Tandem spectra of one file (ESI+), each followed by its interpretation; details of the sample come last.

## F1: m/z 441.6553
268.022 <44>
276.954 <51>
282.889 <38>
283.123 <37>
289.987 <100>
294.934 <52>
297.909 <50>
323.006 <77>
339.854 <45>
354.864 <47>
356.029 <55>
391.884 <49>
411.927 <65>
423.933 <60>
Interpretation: Reads as inorganic or metal-containing ion. Retention 6.3 min.

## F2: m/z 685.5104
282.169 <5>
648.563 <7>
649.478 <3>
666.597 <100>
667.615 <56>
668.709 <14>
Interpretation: Reads as inorganic or metal-containing ion. Retention 13.1 min.

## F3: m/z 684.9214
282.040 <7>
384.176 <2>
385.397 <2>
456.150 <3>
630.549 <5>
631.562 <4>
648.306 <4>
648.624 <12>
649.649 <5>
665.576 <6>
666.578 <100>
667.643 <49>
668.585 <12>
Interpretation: Reads as inorganic or metal-containing ion. Retention 13.3 min.

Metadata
Species: Fungi
Mass spectrometer: amaZon X
Preparation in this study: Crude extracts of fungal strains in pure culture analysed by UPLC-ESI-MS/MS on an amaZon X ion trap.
Setting: root endosphere isolate
Method: UPLC-ESI-MS/MS, amaZon X
Material: crude extract of pure fungal culture
Data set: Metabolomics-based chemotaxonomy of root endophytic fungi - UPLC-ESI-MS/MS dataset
Keywords: Endophytes, Fungi
